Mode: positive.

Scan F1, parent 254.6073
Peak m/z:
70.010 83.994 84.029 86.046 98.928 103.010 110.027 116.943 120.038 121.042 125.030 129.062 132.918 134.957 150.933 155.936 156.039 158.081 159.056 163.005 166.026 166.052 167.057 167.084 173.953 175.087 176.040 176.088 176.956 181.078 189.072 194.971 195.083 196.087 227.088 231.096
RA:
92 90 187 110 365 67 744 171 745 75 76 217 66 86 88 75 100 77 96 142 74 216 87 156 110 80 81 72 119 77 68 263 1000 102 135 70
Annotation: Likely inorganic or metal-containing ion. A better scan would help confirm this. RT = 0.8 min

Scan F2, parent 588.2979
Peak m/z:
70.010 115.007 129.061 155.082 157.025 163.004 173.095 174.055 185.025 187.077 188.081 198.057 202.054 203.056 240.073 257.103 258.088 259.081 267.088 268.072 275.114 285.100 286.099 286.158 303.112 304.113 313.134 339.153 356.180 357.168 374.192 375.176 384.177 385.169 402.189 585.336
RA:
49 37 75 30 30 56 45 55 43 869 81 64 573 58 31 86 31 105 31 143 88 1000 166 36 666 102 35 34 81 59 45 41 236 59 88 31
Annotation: Ranked ion formulas (unconfirmed): C30H47NNaO7S+ (score 0.09, explains 100%). RT = 0.9 min

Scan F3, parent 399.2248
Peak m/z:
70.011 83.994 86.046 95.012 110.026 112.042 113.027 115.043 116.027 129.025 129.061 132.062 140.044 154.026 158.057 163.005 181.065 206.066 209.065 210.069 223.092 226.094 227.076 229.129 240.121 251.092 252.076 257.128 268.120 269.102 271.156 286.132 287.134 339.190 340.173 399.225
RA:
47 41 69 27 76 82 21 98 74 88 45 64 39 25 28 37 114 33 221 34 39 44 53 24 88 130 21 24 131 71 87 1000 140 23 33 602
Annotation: Ranked ion formulas (unconfirmed): C18H31N4O6+ (score 0.22, explains 64%). RT = 1.9 min

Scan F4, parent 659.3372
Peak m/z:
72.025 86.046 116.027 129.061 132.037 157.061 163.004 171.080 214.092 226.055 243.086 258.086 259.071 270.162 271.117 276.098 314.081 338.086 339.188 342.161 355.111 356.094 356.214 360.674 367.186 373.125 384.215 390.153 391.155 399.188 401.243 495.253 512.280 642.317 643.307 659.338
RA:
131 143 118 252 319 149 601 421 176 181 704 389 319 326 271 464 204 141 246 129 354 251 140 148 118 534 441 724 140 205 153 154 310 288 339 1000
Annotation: By mass alone: 157.061 C6H9N2O3+. RT = 2.0 min

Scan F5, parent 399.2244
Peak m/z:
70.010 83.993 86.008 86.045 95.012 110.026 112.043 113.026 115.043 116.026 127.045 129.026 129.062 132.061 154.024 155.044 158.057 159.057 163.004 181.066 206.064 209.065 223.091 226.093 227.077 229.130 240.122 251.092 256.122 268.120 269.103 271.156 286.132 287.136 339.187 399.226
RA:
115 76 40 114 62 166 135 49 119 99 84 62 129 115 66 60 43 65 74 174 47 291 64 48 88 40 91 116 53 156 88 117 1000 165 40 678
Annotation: By mass alone: 155.044 C6H7N2O3+, 95.012 C5H3O2+. RT = 2.0 min

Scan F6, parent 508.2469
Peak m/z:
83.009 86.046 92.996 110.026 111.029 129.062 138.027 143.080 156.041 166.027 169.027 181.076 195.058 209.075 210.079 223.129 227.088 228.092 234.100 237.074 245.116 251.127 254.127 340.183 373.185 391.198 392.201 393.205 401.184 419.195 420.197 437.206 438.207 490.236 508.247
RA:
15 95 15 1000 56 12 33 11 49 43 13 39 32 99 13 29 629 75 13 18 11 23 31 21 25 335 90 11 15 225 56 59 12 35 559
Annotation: Ranked ion formulas (unconfirmed): C23H39N3NaO6S+ (score 0.08, explains 95%). RT = 2.1 min

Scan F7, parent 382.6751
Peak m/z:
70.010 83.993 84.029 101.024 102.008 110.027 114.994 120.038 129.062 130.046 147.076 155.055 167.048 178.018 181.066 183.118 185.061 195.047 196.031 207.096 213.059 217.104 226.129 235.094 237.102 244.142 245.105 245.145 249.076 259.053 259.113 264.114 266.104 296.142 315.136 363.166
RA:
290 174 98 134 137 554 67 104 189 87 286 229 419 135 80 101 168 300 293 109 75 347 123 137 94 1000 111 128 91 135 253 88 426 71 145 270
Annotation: By mass alone: 147.076 C5H11N2O3+, 101.024 C4H5O3+. RT = 2.4 min

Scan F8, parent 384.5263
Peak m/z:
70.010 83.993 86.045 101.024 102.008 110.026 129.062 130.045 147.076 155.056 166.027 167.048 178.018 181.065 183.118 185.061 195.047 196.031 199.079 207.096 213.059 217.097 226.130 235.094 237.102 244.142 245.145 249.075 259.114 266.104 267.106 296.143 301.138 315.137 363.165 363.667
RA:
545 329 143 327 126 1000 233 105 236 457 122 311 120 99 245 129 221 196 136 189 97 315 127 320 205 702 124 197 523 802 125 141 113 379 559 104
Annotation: By mass alone: 147.076 C5H11N2O3+, 101.024 C4H5O3+. RT = 2.5 min

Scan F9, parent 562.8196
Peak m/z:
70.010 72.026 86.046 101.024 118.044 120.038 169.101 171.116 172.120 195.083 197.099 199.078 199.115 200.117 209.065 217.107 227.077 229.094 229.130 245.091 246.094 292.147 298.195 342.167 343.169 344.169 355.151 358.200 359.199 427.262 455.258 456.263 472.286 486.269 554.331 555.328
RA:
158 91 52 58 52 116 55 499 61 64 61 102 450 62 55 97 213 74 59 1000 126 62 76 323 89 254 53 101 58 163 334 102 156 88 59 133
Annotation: By mass alone: 169.101 C13H13+, 101.024 C4H5O3+. RT = 3.4 min

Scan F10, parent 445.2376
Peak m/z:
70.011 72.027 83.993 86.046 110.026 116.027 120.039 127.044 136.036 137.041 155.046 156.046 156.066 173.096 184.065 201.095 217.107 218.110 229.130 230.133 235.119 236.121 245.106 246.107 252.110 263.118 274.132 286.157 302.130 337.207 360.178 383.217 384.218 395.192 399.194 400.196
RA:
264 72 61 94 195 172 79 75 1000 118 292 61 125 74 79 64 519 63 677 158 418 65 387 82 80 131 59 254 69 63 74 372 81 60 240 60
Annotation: Precursor loses C2H6O to 399.194. By mass alone: 156.066 C7H10NO3+. RT = 3.5 min

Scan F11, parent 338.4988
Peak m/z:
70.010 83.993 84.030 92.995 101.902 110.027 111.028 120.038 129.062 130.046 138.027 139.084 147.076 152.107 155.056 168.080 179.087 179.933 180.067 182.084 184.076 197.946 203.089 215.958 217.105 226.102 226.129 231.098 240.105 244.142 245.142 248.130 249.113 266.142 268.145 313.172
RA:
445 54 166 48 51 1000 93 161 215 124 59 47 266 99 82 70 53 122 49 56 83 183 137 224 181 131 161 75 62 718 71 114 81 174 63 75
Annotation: Unknown. RT = 3.8 min

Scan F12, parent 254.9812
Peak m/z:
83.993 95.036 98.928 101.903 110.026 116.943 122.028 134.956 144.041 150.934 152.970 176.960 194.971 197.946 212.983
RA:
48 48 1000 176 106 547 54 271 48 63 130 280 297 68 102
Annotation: Likely inorganic or metal-containing ion. RT = 4.3 min

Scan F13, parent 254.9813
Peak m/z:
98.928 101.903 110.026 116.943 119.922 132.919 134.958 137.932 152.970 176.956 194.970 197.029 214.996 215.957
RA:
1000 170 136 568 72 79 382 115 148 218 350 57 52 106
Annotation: Likely inorganic or metal-containing ion. RT = 4.4 min

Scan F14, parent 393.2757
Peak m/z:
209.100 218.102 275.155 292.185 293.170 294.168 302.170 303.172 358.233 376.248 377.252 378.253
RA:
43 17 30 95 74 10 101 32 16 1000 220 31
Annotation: Precursor loses NH3 to 376.248. Ranked ion formulas (unconfirmed): C22H37N2O4+ (score 0.59, explains 34%). Top candidate: [M+H]+ of C22H36N2O4. RT = 4.4 min

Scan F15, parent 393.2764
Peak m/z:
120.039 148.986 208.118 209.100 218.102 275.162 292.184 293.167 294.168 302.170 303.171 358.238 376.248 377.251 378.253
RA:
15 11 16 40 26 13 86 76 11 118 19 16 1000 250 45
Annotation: Precursor loses NH3 to 376.248. Ranked ion formulas (unconfirmed): C22H37N2O4+ (score 0.83, explains 38%). Top candidate: [M+H]+ of C22H36N2O4. RT = 4.5 min

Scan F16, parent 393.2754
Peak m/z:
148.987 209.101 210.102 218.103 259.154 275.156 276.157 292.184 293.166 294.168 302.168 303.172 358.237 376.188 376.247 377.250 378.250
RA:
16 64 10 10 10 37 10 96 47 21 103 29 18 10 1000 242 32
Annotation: Precursor loses NH3 to 376.247. Ranked ion formulas (unconfirmed): C22H37N2O4+ (score 0.86, explains 44%). Top candidate: [M+H]+ of C22H36N2O4. RT = 4.5 min

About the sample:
Organism: Bacteroides thetaiotaomicron
MS platform: impact HD
Study design: Human gut bacteria were grown anaerobically in diluted BHI supplemented with coffee extract or a chemical mixture to study microbial biotransformation. Cultures of four species are compared with uninoculated medium controls and unsupplemented cultures.
Run details: setting: anaerobic; treatment: coffee extract; medium: diluted BHI; time: 48 h; extract: 50% methanol-water; strain: VPI-5482
Study: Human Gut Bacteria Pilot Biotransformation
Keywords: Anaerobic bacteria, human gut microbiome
